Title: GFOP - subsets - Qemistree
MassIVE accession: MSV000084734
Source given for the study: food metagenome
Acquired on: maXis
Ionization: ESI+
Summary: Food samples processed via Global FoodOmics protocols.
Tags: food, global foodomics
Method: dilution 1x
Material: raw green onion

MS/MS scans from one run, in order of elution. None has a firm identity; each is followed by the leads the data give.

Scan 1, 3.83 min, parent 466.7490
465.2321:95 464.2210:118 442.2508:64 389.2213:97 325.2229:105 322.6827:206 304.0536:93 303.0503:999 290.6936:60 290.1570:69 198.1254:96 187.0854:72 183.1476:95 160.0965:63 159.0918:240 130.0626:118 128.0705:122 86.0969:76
Fragments with one fitting formula: 159.0918 C10H11N2+, 86.0969 C5H12N+.

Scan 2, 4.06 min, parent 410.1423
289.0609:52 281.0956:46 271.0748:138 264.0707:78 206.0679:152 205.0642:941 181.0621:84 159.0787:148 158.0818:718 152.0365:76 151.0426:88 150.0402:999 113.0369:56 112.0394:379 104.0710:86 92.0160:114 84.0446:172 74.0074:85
Fragments with one fitting formula: 158.0818 C7H12NO3+, 112.0394 C5H6NO2+, 104.0710 C4H10NO2+, 84.0446 C4H6NO+.

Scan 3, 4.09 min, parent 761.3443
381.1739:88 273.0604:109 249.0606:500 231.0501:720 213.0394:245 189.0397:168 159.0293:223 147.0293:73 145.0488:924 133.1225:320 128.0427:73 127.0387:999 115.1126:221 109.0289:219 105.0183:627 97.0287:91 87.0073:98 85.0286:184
Tentative composition C32H57O20+.
Ranked candidates for C32H56O20 [M+H]+: C=CCCCCCCOC1OC(CO)C(OC2OC(CO)C(O)C(OC3OC(CO)C(O)C(O)C3O)C2OC2OC(C)C(O)C(O)C2O)C(O)C1O 14%; C=CCCCCCCOC1OC(CO)C(O)C(OC2OC(CO)C(O)C(OC3OC(CO)C(O)C(O)C3O)C2OC2OC(C)C(O)C(O)C2O)C1O 12%; not listed 74%
Peaks: m/z 85.0286 C4H5O2+; m/z 87.0073 C3H3O3+; m/z 97.0287 C5H5O2+; m/z 105.0183 C3H5O4+; m/z 109.0289 C6H5O2+; m/z 115.1126 C7H15O+; m/z 127.0387 C6H7O3+; m/z 133.1225 C7H17O2+; m/z 145.0488 C6H9O4+; m/z 147.0293 C5H7O5+; m/z 159.0293 C6H7O5+; m/z 189.0397 C7H9O6+; m/z 213.0394 C9H9O6+; m/z 231.0501 C9H11O7+; m/z 249.0606 C9H13O8+; m/z 273.0604 C11H13O8+; m/z 381.1739 C16H29O10+

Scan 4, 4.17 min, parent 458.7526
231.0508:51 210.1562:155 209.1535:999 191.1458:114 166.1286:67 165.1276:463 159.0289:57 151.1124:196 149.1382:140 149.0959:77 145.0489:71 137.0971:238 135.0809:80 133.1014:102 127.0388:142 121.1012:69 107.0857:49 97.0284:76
Fragments with one fitting formula: 151.1124 C10H15O+, 137.0971 C9H13O+, 135.0809 C9H11O+, 133.1014 C10H13+, 121.1012 C9H13+.

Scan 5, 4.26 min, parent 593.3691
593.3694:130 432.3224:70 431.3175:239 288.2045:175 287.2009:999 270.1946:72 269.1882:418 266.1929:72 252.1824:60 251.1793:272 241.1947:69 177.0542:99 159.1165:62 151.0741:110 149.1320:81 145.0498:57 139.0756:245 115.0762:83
C33H53O9+; most likely C33H52O9 as [M+H]+. No structure assigned. Likely class: Steroids and steroid derivatives.
Peaks: m/z 115.0762 C6H11O2+; m/z 139.0756 C8H11O2+; m/z 145.0498 C6H9O4+; m/z 149.1320 C11H17+; m/z 159.1165 C12H15+; m/z 177.0542 C10H9O3+; m/z 241.1947 C18H25+; m/z 251.1793 C19H23+; m/z 287.2009 C19H27O2+; m/z 431.3175 C27H43O4+; m/z 593.3694 precursor

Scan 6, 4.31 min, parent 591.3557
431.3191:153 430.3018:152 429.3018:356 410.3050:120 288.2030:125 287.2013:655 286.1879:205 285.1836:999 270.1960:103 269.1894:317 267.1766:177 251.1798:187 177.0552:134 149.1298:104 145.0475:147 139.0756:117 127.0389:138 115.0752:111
Tentative composition C33H51O9+. Likely class: Steroids and steroid derivatives.
Ranked candidates: C=C(CCC1=C(C)C2C(CC3C4CC=C5CC(O)CC(O)C5(C)C4CCC32C)O1)COC1OC(CO)C(O)C(O)C1O as [M+H]+ 7%; C=C(CCC1(O)OC2CC3C4CC=C5CC(O)CC(O)C5(C)C4CCC3(C)C2C1C)COC1OC(CO)C(O)C(O)C1O as [M+H-H2O]+ 6%; not listed 87%
Peaks: m/z 115.0752 C6H11O2+; m/z 127.0389 C6H7O3+; m/z 139.0756 C8H11O2+; m/z 177.0552 C10H9O3+; m/z 251.1798 C19H23+; m/z 269.1894 C19H25O+; m/z 285.1836 C19H25O2+; m/z 287.2013 C19H27O2+; m/z 410.3050 C24H42O5+•; m/z 429.3018 C27H41O4+

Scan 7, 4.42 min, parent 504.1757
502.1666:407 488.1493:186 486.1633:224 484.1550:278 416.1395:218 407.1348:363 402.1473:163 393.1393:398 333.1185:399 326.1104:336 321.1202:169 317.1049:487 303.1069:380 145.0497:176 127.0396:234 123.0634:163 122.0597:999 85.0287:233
Neutral losses: H2O to 486.1633. Fragments with one fitting formula: 127.0396 C6H7O3+, 85.0287 C4H5O2+.

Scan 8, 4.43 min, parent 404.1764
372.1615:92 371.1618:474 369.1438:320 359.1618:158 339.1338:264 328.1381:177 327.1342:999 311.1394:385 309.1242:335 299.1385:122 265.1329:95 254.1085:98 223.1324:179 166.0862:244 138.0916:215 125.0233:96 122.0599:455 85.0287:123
Fragments with one fitting formula: 85.0287 C4H5O2+.

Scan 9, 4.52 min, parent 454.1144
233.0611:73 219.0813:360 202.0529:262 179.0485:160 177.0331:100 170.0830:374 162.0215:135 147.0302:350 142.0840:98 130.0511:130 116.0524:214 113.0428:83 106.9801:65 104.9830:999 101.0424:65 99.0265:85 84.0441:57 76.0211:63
Fragments with one fitting formula: 84.0441 C4H6NO+.

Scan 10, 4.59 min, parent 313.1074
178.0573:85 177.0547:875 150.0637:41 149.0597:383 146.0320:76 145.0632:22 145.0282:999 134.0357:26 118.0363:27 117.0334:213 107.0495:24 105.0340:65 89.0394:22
C18H17O5+; most likely C18H16O5 as [M+H]+. No structure assigned.
Ranked candidates: phenacyl 3-(4-hydroxy-3-methoxyphenyl)prop-2-enoate, COc1cc(C=CC(=O)OCC(=O)c2ccccc2)ccc1O as [M+H]+ 17%; 2-Feruloyl-1-(4-Hydroxyphenyl)-1,2-ethanediol, COc1cc(C=CC(=O)OCC(O)c2ccc(O)cc2)ccc1O as [M+H-H2O]+ 9%; not listed 74%
Peaks: m/z 105.0340 C7H5O+; m/z 117.0334 C8H5O+; m/z 145.0282 C9H5O2+; m/z 149.0597 C9H9O2+; m/z 177.0547 C10H9O3+

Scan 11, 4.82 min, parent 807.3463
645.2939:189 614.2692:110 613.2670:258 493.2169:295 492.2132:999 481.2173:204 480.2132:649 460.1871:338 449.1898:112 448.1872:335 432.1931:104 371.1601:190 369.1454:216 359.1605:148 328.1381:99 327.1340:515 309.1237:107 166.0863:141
[M+H]+ of C41H50N4O13; a weak lead is C=CC1=C(C)C(Cc2[nH]c(C3c4[nH]c(Cc5[nH]c(C=O)c(C)c5CCOC5OC(CO)C(O)C(O)C5O)c(C)c4C(=O)C3C(=O)OC)c(CCC(=O)O)c2C)NC1=O or something close to it. Likely class: Tetrapyrroles and derivatives.
Ranked candidates for C41H50N4O13 [M+H]+: C=CC1=C(C)C(Cc2[nH]c(C3c4[nH]c(Cc5[nH]c(C=O)c(C)c5CCOC5OC(CO)C(O)C(O)C5O)c(C)c4C(=O)C3C(=O)OC)c(CCC(=O)O)c2C)NC1=O 57%; not listed 43%
Peaks: m/z 166.0863 C9H12NO2+; m/z 309.1237 C18H17N2O3+; m/z 327.1340 C18H19N2O4+; m/z 359.1605 C19H23N2O5+; m/z 369.1454 C20H21N2O5+; m/z 371.1601 C20H23N2O5+; m/z 432.1931 C25H26N3O4+; m/z 448.1872 C25H26N3O5+; m/z 460.1871 C26H26N3O5+; m/z 480.2132 C26H30N3O6+; m/z 492.2132 C27H30N3O6+; m/z 645.2939 C35H41N4O8+

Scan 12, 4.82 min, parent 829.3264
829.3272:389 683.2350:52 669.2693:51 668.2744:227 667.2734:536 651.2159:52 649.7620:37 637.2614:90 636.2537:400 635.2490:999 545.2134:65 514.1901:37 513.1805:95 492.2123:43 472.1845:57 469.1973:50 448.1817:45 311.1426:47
C41H50N4NaO13+; most likely C41H50N4O13 as [M+Na]+. No structure assigned. Likely class: Tetrapyrroles and derivatives.
Ranked candidates for C41H50N4O13 [M+Na]+: C=CC1=C(C)C(Cc2[nH]c(C3c4[nH]c(Cc5[nH]c(C=O)c(C)c5CCOC5OC(CO)C(O)C(O)C5O)c(C)c4C(=O)C3C(=O)OC)c(CCC(=O)O)c2C)NC1=O 17%; not listed 83%

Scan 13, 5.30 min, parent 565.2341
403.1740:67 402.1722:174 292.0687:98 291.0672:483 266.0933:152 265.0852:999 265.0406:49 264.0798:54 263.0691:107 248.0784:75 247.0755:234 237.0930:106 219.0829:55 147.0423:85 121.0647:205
Likely O=C(C=Cc1ccc2c(c1)C(C(=O)NCCc1ccc(O)cc1)C(c1ccc(O)cc1)O2)NCCc1ccc(O)cc1 (C34H32N2O6, [M+H]+).
Ranked candidates for C34H32N2O6 [M+H]+: O=C(C=Cc1ccc2c(c1)C(C(=O)NCCc1ccc(O)cc1)C(c1ccc(O)cc1)O2)NCCc1ccc(O)cc1 76%; not listed 24%
Peaks: m/z 121.0647 C8H9O+; m/z 247.0755 C17H11O2+; m/z 263.0691 C17H11O3+; m/z 265.0852 C17H13O3+; m/z 266.0933 C17H14O3+•; m/z 291.0672 C18H11O4+; m/z 402.1722 C25H24NO4+

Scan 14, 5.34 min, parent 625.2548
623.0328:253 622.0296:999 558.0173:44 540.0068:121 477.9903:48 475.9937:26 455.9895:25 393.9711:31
Tentative composition C36H37N2O8+. Much of the strong signal is not assigned to this ion.

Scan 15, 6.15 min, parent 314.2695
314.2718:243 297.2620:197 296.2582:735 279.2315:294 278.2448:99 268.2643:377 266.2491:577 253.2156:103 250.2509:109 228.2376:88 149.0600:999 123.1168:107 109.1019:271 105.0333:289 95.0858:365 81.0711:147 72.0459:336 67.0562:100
The ion is C18H36NO3+.
Peaks: m/z 95.0858 C7H11+; m/z 105.0333 C7H5O+; m/z 109.1019 C8H13+; m/z 123.1168 C9H15+; m/z 253.2156 C16H29O2+ (C2H7NO lost); m/z 266.2491 C17H32NO+ (CH4O2 lost); m/z 268.2643 C17H34NO+ (CH2O2 lost); m/z 279.2315 C18H31O2+ (H2O + NH3 lost); m/z 296.2582 C18H34NO2+ (H2O lost); m/z 314.2718 precursor
